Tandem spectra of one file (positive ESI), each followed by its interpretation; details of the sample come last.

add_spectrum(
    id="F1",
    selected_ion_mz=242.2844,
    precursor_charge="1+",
    ms2=[(242.2842, 1000, "C16H36N+ precursor"), (142.1591, 31, "C9H20N+"), (186.2219, 24, "C12H28N+ (C4H8 lost)"), (184.2056, 9), (216.8174, 6)]
)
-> [M]+ of C16H36N; probably Tetrabutylammonium, CCCC[N+](CCCC)(CCCC)CCCC or a near isomer. Confidence 0.88. Eluted at 3.9 min.
Possible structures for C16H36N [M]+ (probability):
Tetrabutylammonium, CCCC[N+](CCCC)(CCCC)CCCC: 0.48
something else: 0.52

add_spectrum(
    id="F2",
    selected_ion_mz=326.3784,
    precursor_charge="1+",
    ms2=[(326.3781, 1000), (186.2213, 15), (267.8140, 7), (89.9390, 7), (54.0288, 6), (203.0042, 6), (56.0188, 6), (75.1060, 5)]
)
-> Ion formula probably C22H48N+. Eluted at 3.9 min.

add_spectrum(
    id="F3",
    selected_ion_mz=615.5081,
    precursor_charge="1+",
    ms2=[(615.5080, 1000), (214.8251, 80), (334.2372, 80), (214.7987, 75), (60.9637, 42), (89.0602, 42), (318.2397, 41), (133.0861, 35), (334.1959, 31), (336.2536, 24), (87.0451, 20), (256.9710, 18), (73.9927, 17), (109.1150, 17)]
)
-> Low-mass fragments fit 89.0602 C4H9O2+, 87.0451 C4H7O2+. Possible markers: 89.0602 (polyethylene glycol unit). No formula scored well. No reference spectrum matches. Eluted at 3.9 min.

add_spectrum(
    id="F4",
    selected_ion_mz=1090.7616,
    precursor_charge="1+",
    ms2=[(224.1645, 1000, "C13H22NO2+"), (142.0865, 884, "C7H12NO2+"), (199.1445, 713, "C10H19N2O2+"), (156.1024, 592, "C8H14NO2+"), (100.1126, 584, "C6H14N+"), (425.3134, 553), (114.0918, 487, "C6H12NO+"), (298.2125, 398), (341.2179, 343), (171.1495, 314, "C9H19N2O+"), (270.1833, 314), (323.2330, 291), (128.1077, 285, "C7H14NO+"), (567.3847, 276), (694.4867, 274), (86.0972, 265, "C5H12N+"), (581.4009, 251), (397.2802, 236), (210.1493, 234, "C12H20NO2+"), (228.1345, 211, "C10H18N3O3+"), (355.2351, 201), (1090.7678, 196, "C55H100N11O11+ precursor")]
)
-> C55H100N11O11+; most likely C55H99N11O11 as [M+H]+. No structure assigned. Confidence 0.78. Eluted at 4.0 min.
Possible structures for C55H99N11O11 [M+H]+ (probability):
CCC1NC(=O)CN(C)C(=O)C(C(C)C)N(C)C(=O)C(CC(C)C)N(C)C(=O)C(CC(C)C)N(C)C(=O)C(C)NC(=O)C(C)NC(=O)C(CC(C)C)N(C)C(=O)C(C(C)C)NC(=O)C(CC(C)C)N(C)C(=O)CN(C)C1=O: 0.17
something else: 0.83

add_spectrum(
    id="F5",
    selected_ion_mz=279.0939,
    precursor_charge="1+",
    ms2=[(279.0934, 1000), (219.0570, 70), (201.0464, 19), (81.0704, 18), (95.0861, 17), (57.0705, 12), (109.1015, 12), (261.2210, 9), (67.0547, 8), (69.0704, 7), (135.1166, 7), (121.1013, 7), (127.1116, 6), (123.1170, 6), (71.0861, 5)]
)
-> The ion is C18H16OP+. Eluted at 4.0 min.

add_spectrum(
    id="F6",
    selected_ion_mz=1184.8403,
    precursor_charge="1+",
    ms2=[(224.1642, 1000, "C11H20N4O+•"), (322.2135, 794, "C17H28N3O3+"), (199.1442, 709, "C10H19N2O2+"), (100.1127, 637, "C6H14N+"), (425.3131, 625), (298.2119, 576, "C11H24N9O+"), (156.1023, 528, "C8H14NO2+"), (223.1802, 522, "C11H21N5+•"), (323.2314, 413), (675.4803, 411), (128.1072, 396, "C7H14NO+"), (251.1759, 377, "C14H23N2O2+"), (210.1487, 367), (171.1490, 315, "C9H19N2O+"), (449.3121, 302), (114.0917, 299, "C6H12NO+"), (142.0861, 292, "C7H12NO2+"), (166.1230, 235, "C10H16NO+"), (397.2794, 233), (1184.8365, 218, "C62H110N11O11+ precursor"), (270.1836, 193), (194.1183, 180, "C11H16NO2+")]
)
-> Tentatively CC=CCC(C)C=C1C(=O)NC(CC)C(=O)N(C)CC(=O)N(C)C(CC(C)C)C(=O)NC(C(C)C)C(=O)N(C)C(CC(C)C)C(=O)NC(C)C(=O)NC(C)C(=O)N(C)C(CC(C)C)C(=O)N(C)C(CC(C)C)C(=O)N(C)C(C(C)C)C(=O)N1C or a related isomer (C62H109N11O11, [M+H]+). Confidence 0.52. Eluted at 4.0 min.
Possible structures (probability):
CC=CCC(C)C=C1C(=O)NC(CC)C(=O)N(C)CC(=O)N(C)C(CC(C)C)C(=O)NC(C(C)C)C(=O)N(C)C(CC(C)C)C(=O)NC(C)C(=O)NC(C)C(=O)N(C)C(CC(C)C)C(=O)N(C)C(CC(C)C)C(=O)N(C)C(C(C)C)C(=O)N1C as [M+H]+: 0.21
CC=CCC(C)C1CC(C)C2C(=O)N(C)C1C(=O)NC(CC)C(=O)N(C)CC(=O)N(C)C(CC(C)C)C(=O)NC(C(C)C)C(=O)N(C)C(CC(C)C)C(=O)NC(C)C(=O)NC(C)C(=O)N(C)C(CC(C)C)C(=O)N(C)C(CC(C)C)C(=O)N2C as [M+H]+: 0.05
Isocyclosporin A, CC=CCC(C)C1OC(=O)C(C(C)C)N(C)C(=O)C(CC(C)C)N(C)C(=O)C(CC(C)C)N(C)C(=O)C(C)NC(=O)C(C)NC(=O)C(CC(C)C)N(C)C(=O)C(C(C)C)NC(=O)C(CC(C)C)N(C)C(=O)CN(C)C(=O)C(CC)NC(=O)C1NC as [M+H-H2O]+: 0.03
something else: 0.71

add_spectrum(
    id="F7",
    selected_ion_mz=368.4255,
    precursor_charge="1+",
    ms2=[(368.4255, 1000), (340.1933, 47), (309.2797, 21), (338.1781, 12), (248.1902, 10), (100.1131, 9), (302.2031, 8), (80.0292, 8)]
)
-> Ion formula probably C25H54N+. Eluted at 4.0 min.

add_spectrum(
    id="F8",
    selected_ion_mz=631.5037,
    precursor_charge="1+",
    ms2=[(631.5013, 1000, "C36H68N2NaO5+ precursor"), (350.2309, 59, "C18H33NNaO4+"), (336.2522, 31, "C18H35NNaO3+"), (334.2368, 28, "C18H33NNaO3+"), (318.2409, 26, "C18H33NNaO2+"), (250.1425, 23, "C12H21NNaO3+"), (474.3948, 21), (60.9735, 18), (220.1311, 18, "C11H19NNaO2+"), (194.1157, 17, "C9H17NNaO2+"), (487.3961, 13), (60.9766, 11), (89.0606, 10), (176.8848, 10), (58.9163, 8)]
)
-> Ion formula probably C36H68N2NaO5+. Confidence 0.70. Eluted at 4.1 min.

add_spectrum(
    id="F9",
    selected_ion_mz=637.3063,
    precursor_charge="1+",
    ms2=[(581.2429, 1000, "C29H43O8P2+ (C4H8 lost)"), (525.1804, 546, "C25H35O8P2+"), (337.0234, 384, "C11H15O8P2+"), (393.0860, 294, "C15H23O8P2+"), (469.1192, 158, "C21H27O8P2+"), (637.3056, 146, "C33H51O8P2+ precursor"), (57.0705, 135, "C4H9+"), (147.1168, 86, "C11H15+"), (239.0460, 56, "C4H17O7P2+"), (89.0600, 53), (320.2570, 47), (295.1086, 40), (83.0500, 40), (133.0858, 31), (525.2695, 29), (362.1901, 25), (525.8395, 23), (119.0853, 21), (263.0273, 20)]
)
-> [M+H]+ of C33H50O8P2; best candidate, uncertain: CC(C)(C)c1ccc(OP2(=O)OCC3(CO2)COP(=O)(Oc2ccc(C(C)(C)C)cc2C(C)(C)C)OC3)c(C(C)(C)C)c1. Confidence 0.65. Eluted at 4.1 min.
Possible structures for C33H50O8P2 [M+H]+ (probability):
CC(C)(C)c1ccc(OP2(=O)OCC3(CO2)COP(=O)(Oc2ccc(C(C)(C)C)cc2C(C)(C)C)OC3)c(C(C)(C)C)c1: 0.65
something else: 0.35

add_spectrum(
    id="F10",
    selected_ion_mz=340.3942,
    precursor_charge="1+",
    ms2=[(340.3945, 1000, "C23H50N+ precursor"), (60.0814, 10, "C3H10N+"), (299.0618, 9), (100.1127, 6, "C6H14N+"), (272.9179, 6)]
)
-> Ion formula probably C23H50N+. Confidence 0.62. Eluted at 4.1 min.

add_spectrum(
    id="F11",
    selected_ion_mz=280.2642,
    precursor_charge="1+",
    ms2=[(280.2639, 1000, "C18H34NO+ precursor"), (263.2374, 729, "C18H31O+ (NH3 lost)"), (245.2267, 616, "C18H29+ (H2O + NH3 lost)"), (95.0861, 465, "C7H11+"), (109.1017, 375, "C8H13+"), (81.0706, 372, "C6H9+"), (83.0862, 330, "C6H11+"), (69.0706, 270, "C5H9+"), (97.1018, 239, "C7H13+"), (123.1172, 187, "C9H15+"), (67.0550, 170, "C5H7+"), (121.1015, 168, "C9H13+"), (149.1329, 164, "C11H17+"), (147.1172, 158, "C11H15+"), (161.1322, 155), (133.1016, 154, "C10H13+"), (135.1170, 153, "C10H15+"), (165.1637, 152, "C12H21+"), (137.1325, 145, "C10H17+"), (57.0706, 144, "C4H9+"), (163.1487, 136, "C12H19+"), (100.0764, 129, "C5H10NO+")]
)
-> A weak lead: FA 18:2 amide, C18H33NO, [M+H]+. Confidence 0.50. Eluted at 4.1 min.

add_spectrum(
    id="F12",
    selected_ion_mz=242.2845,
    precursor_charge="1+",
    ms2=[(242.2843, 1000, "C16H36N+ precursor"), (142.1591, 31, "C9H20N+"), (186.2218, 24, "C12H28N+ (C4H8 lost)"), (184.2062, 11, "C12H26N+ (C4H10 lost)")]
)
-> [M]+ of C16H36N; probably Tetrabutylammonium, CCCC[N+](CCCC)(CCCC)CCCC or a near isomer. Confidence 0.88. Eluted at 4.1 min.
Possible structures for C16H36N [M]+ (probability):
Tetrabutylammonium, CCCC[N+](CCCC)(CCCC)CCCC: 0.48
something else: 0.52

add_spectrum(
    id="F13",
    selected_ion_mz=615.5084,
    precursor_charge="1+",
    ms2=[(615.5077, 1000, "C36H68N2NaO4+ precursor"), (334.2359, 117, "C18H33NNaO3+"), (318.2396, 52), (89.0603, 36), (60.9773, 28), (334.1973, 19), (133.0863, 14), (336.2547, 12, "C20H34NO3+"), (456.2115, 10), (332.1269, 10), (353.0591, 10)]
)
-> Ion formula probably C36H68N2NaO4+. Confidence 0.65. Eluted at 4.1 min.
Possible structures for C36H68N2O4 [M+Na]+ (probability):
CCCCCCCCC=CCCCCCCCC(=O)NOONC(=O)CCCCCCCC=CCCCCCCCC (in silico): 0.16
something else: 0.84

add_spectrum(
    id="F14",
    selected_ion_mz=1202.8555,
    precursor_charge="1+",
    ms2=[(224.1647, 1000, "C13H22NO2+"), (199.1433, 796), (425.3112, 675), (100.1126, 609, "C6H14N+"), (156.1019, 569, "C8H14NO2+"), (298.2119, 515, "C11H24N9O+"), (216.8074, 416), (323.2343, 377, "C18H31N2O3+"), (397.2801, 366), (171.1487, 351), (210.1488, 327, "C12H20NO2+"), (216.8315, 325), (114.0913, 324, "C6H12NO+"), (166.1231, 317, "C10H16NO+"), (156.1384, 311, "C9H18NO+"), (270.1803, 307, "C9H20N9O+"), (142.0860, 304, "C7H12NO2+"), (194.1170, 296, "C9H14N4O+•"), (322.2105, 279), (128.1077, 259, "C7H14NO+"), (675.4775, 250), (251.1748, 228)]
)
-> C62H112N11O12+; most likely C62H111N11O12 as [M+H]+. No structure assigned. Class: Peptidomimetics. A better scan would help confirm this. Confidence 0.93. Eluted at 4.1 min.

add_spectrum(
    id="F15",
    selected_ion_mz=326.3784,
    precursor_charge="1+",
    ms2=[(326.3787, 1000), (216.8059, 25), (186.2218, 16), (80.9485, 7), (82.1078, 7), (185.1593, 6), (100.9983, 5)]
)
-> Ion formula probably C22H48N+. Eluted at 4.1 min.

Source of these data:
Species: Mus musculus
Mass spectrometer: Thermo Q Exactive HF-X Orbitrap
Preparation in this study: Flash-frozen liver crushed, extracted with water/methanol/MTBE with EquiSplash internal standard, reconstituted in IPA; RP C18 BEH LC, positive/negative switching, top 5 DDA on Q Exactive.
Run details: extract: water/methanol/MTBE liquid-liquid partition; material: liver; genotype: p53 K316P mutant; strain: C57BL/6J; method: reversed phase C18 lipidomics, positive/negative switching
Study: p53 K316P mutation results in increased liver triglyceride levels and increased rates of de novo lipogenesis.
